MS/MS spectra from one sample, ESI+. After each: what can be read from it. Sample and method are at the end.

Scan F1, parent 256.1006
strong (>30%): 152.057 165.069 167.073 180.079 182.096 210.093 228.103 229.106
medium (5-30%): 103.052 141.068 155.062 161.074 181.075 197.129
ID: Best ion formula, uncertain: C15H14NO3+. Retention time: 3.7 min.

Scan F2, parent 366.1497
strong (>30%): 91.054 [C7H7+] 130.065 [C9H8N+] 146.060 [C9H8NO+] 203.082 [C11H11N2O2+] 245.092 [C13H13N2O3+]
medium (5-30%): 118.065 [C8H8N+] 120.081 [C8H10N+] 148.081 175.087 [C10H11N2O+] 301.123 338.152 343.120 345.111 348.134 [C20H18N3O3+ (H2O lost)]
ID: Best ion formula, uncertain: C20H20N3O4+. This scan alone may not settle the call. Retention time: 3.9 min.

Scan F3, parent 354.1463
strong (>30%): 166.084 [C7H13NNaO2+] 354.143 [precursor]
medium (5-30%): 109.063 118.067 120.080 [C8H10N+] 125.060 [C7H9O2+] 141.068 209.129 235.086 [C15H11N2O+] 236.098 [C9H15N3NaO3+] 265.053 307.143 317.203 352.142
ID: Best ion formula, uncertain: C17H21N3NaO4+. This ion alone may not settle the call. Retention time: 3.6 min.

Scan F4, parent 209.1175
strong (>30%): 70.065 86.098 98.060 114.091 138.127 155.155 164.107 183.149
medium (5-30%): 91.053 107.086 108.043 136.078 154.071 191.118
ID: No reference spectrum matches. No confident formula. Low-mass fragments fit 164.107 C10H14NO+, 107.086 C8H11+, 70.065 C4H8N+. Often a marker: 70.065 (proline immonium); isomers are possible. Retention time: 4.0 min.

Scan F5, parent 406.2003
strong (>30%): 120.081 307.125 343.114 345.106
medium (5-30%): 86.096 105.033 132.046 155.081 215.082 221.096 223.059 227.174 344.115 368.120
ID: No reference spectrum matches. No confident formula. Low-mass fragments fit 120.081 C8H10N+, 86.096 C5H12N+. Often a marker: 120.081 (phenylalanine immonium), 86.096 (leucine or isoleucine immonium); isomers are possible. Retention time: 3.9 min.

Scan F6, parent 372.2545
strong (>30%): 72.081 [C4H10N+] 86.096 [C5H12N+] 132.103 146.060 [C9H8NO+] 162.058 213.161 [C11H21N2O2+] 241.154 [C12H21N2O3+] 261.121 354.238 [C18H32N3O4+ (H2O lost)]
medium (5-30%): 69.070 [C5H9+] 119.085 [C9H11+] 133.085 140.074 255.172 [C16H21N3+•]
ID: Best ion formula, uncertain: C18H34N3O5+. The call may need more than this one scan. Retention time: 3.8 min.

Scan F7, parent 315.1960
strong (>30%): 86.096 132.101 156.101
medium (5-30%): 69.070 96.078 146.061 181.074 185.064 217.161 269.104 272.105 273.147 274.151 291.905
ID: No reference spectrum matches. No confident formula. Mass differences fit C3H6 to 273.147. Low-mass fragments fit 86.096 C5H12N+, 69.070 C5H9+. Often a marker: 86.096 (leucine or isoleucine immonium); isomers are possible. Retention time: 4.2 min.

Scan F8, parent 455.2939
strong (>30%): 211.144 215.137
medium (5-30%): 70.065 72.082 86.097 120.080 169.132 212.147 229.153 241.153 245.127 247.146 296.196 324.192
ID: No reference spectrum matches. No confident formula. Low-mass fragments fit 86.097 C5H12N+, 70.065 C4H8N+. Often a marker: 86.097 (leucine or isoleucine immonium), 70.065 (proline immonium); isomers are possible. Retention time: 3.5 min.

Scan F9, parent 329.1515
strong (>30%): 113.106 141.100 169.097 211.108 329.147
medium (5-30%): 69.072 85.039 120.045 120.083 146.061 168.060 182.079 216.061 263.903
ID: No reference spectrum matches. No confident formula. Low-mass fragments fit 113.106 C6H13N2+, 85.039 C3H5N2O+. Retention time: 3.6 min.

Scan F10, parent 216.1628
strong (>30%): 57.070 [C4H9+] 86.096 [C5H12N+] 132.102 [C6H14NO2+ (C5H8O lost)]
medium (5-30%): 87.098 94.082 107.051 108.069 109.074 133.105 153.069 192.103 197.077 198.094 199.084
ID: Likely formula C11H21NO3 ([M+H]+, ion C11H22NO3+). Class: Carboxylic acids and derivatives. Retention time: 3.9 min.

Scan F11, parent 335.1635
strong (>30%): 120.081 [C8H10N+] 142.086 [C7H12NO2+] 166.086 [C9H12NO2+]
medium (5-30%): 72.081 [C4H10N+] 103.054 [C8H7+] 118.090 121.083 131.049 [C9H7O+] 132.043 [C8H6NO+] 146.060 [C9H8NO+] 169.096 [C8H13N2O2+] 212.112 245.104 [C14H15NO3+•] 277.097
ID: Likely formula C17H22N2O5 ([M+H]+, ion C17H23N2O5+). Class: Carboxylic acids and derivatives. Retention time: 3.8 min.
Structure candidates for C17H22N2O5 [M+H]+, most likely first: CC(C)CC(NC(=O)C=O)C(=O)NC(Cc1ccccc1)C(=O)O: 8%; O=C(CC1(C(=O)NC(Cc2ccccc2)C(=O)O)CCCC1)NO: 4%; CC(C)CC(C(=O)NC(Cc1ccccc1)C(=O)O)N(C=O)C=O: 3%; other: 85%

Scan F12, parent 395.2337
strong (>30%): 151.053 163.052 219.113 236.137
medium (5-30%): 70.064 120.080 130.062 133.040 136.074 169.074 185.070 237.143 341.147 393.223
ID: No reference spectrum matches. No confident formula. Low-mass fragments fit 70.064 C4H8N+. Often a marker: 70.064 (proline immonium); isomers are possible. Retention time: 4.3 min.

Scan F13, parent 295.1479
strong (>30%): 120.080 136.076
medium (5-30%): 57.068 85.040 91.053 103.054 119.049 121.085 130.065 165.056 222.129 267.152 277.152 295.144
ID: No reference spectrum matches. No confident formula. Low-mass fragments fit 130.065 C9H8N+, 120.080 C8H10N+, 103.054 C8H7+, 91.053 C7H7+, 85.040 C3H5N2O+. Often a marker: 120.080 (phenylalanine immonium), 91.053 (benzyl or tropylium); isomers are possible. Retention time: 3.9 min.

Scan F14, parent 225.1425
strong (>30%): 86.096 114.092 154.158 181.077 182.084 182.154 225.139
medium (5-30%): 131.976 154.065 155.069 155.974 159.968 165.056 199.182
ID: Best ion formula, uncertain: C15H17N2+. The call may need more than this one scan. Retention time: 4.0 min.

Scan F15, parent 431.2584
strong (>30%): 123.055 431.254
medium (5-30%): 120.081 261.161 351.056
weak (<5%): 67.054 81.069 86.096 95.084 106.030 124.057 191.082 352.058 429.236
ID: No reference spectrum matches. Tentative formulas, best first: C24H35N2O5+ (score 0.25, explains 65%). Low-mass fragments fit 120.081 C8H10N+, 86.096 C5H12N+, 67.054 C5H7+. Retention time: 4.1 min.

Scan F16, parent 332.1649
strong (>30%): 113.107 [C6H13N2+] 141.102 [C7H13N2O+] 169.097 [C8H13N2O2+] 211.108 [C10H15N2O3+]
medium (5-30%): 85.040 [C3H5N2O+] 86.096 [C5H12N+] 118.064 [C8H8N+] 120.044 [C7H6NO+] 132.045 [C8H6NO+] 146.060 [C9H8NO+] 174.055 [C10H8NO2+] 212.111 304.166 [C16H22N3O3+ (CO lost)] 314.150 [C17H20N3O3+ (H2O lost)]
ID: Best ion formula, uncertain: C17H22N3O4+. Retention time: 3.6 min.

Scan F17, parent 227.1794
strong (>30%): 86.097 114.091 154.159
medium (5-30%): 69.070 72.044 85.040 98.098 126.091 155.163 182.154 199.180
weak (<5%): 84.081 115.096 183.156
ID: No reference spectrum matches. No confident formula. Low-mass fragments fit 69.070 C5H9+. Retention time: 3.8 min.

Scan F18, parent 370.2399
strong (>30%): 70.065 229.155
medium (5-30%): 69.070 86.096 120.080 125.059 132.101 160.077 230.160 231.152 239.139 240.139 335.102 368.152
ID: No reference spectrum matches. No confident formula. Low-mass fragments fit 120.080 C8H10N+, 86.096 C5H12N+, 70.065 C4H8N+, 69.070 C5H9+. Often a marker: 70.065 (proline immonium); isomers are possible. Retention time: 3.5 min.

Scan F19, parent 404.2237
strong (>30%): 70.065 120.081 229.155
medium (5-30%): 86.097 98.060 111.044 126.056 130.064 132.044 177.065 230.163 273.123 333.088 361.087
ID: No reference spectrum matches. No confident formula. Low-mass fragments fit 130.064 C9H8N+, 120.081 C8H10N+, 86.097 C5H12N+, 70.065 C4H8N+. Often a marker: 120.081 (phenylalanine immonium), 70.065 (proline immonium); isomers are possible. Retention time: 4.0 min.

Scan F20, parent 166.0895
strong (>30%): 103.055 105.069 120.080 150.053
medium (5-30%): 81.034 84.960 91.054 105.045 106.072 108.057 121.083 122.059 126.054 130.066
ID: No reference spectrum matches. No confident formula. Mass differences fit 2 H2O to 130.066. Retention time: 3.6 min.

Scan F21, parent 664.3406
strong (>30%): 233.129 [C13H17N2O2+] 376.186 [C19H26N3O5+]
medium (5-30%): 70.065 [C4H8N+] 86.096 [C5H12N+] 116.070 [C5H10NO2+] 136.075 [C8H10NO+] 234.131 261.123 [C14H17N2O3+] 279.133 [C14H19N2O4+] 377.189 386.207 [C21H28N3O4+] 521.265 [C30H37N2O6+] 549.269 [C30H37N4O6+] 550.273
ID: Best ion formula, uncertain: C35H46N5O8+. Retention time: 4.4 min.

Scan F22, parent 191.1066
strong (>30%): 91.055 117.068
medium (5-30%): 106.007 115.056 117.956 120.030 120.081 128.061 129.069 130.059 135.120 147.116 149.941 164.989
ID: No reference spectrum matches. No confident formula. Low-mass fragments fit 147.116 C11H15+, 129.069 C10H9+, 120.081 C8H10N+, 91.055 C7H7+. Often a marker: 120.081 (phenylalanine immonium), 91.055 (benzyl or tropylium); isomers are possible. Retention time: 3.7 min.

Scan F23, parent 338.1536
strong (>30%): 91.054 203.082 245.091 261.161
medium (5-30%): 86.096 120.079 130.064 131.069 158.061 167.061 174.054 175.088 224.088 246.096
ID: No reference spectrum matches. Tentative formulas, best first: C16H21FN3O4+ (score 0.88, explains 87%). If right, neutral C16H20FN3O4, [M+H]+. Assuming C16H21FN3O4+: peaks explained: 261.161 C15H21N2O2+, 224.088 C15H11FN+, 175.088 C7H12FN2O2+, 174.054 C10H8NO2+, 158.061 C7H9FNO2+, 131.069 C6H11O3+, 130.064 C9H8N+, 91.054 C7H7+, 86.096 C5H12N+. Retention time: 4.2 min.

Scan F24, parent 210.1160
strong (>30%): 70.065 [C4H8N+] 86.096 [C5H12N+] 98.061 [C5H8NO+] 138.126 [C9H16N+ (C2O3 lost)] 183.149
medium (5-30%): 79.054 [C6H7+] 91.051 105.068 114.092 122.097 [C8H12N+ (C3H4O3 lost)] 137.068 154.073 164.109 173.133
ID: Best ion formula, uncertain: C11H16NO3+. The call may need more than this one scan. Retention time: 4.3 min.

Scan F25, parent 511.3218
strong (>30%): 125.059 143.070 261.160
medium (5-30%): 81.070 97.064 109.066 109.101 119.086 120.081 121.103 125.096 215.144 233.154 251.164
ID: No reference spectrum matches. Tentative formulas, best first: C30H43N2O5+ (score 0.22, explains 92%). Low-mass fragments fit 120.081 C8H10N+, 119.086 C9H11+, 109.101 C8H13+, 81.070 C6H9+. Often a marker: 120.081 (phenylalanine immonium); isomers are possible. Retention time: 4.1 min.

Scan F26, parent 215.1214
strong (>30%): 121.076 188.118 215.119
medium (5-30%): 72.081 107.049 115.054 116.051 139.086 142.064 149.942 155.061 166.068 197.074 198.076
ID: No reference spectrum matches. No confident formula. Low-mass fragments fit 72.081 C4H10N+. Retention time: 3.6 min.

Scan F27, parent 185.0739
strong (>30%): 185.071 [precursor]
medium (5-30%): 90.947 113.039 [C9H5+ (C2H4N2O lost)] 114.034 115.054 [C9H7+ (C2H2N2O lost)] 130.064 [C9H8N+ (C2HNO lost)] 140.049 [C10H6N+ (CH3NO lost)] 166.050 167.060 [C11H7N2+ (H2O lost)]
weak (<5%): 56.942 131.973 136.955 141.056 168.063
ID: Best ion formula, uncertain: C11H9N2O+. Retention time: 4.3 min.

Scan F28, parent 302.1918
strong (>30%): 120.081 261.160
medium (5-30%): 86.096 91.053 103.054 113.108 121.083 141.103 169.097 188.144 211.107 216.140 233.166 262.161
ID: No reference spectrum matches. Tentative formulas, best first: C15H29NO3P+ (score 0.16, explains 55%). Low-mass fragments fit 141.103 C7H13N2O+, 120.081 C8H10N+, 113.108 C6H13N2+, 103.054 C8H7+, 86.096 C5H12N+. Often a marker: 120.081 (phenylalanine immonium); isomers are possible. Retention time: 4.1 min.

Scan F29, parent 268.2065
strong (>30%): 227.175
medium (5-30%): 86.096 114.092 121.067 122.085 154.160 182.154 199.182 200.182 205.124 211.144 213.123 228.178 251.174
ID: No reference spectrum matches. No confident formula. Low-mass fragments fit 86.096 C5H12N+. Often a marker: 86.096 (leucine or isoleucine immonium); isomers are possible. Retention time: 3.8 min.

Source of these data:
Acquired on: Xevo G2 Q-Tof
This injection: run type: medium control
Study: Stachybotrys at
Keywords: spirolactans
Repository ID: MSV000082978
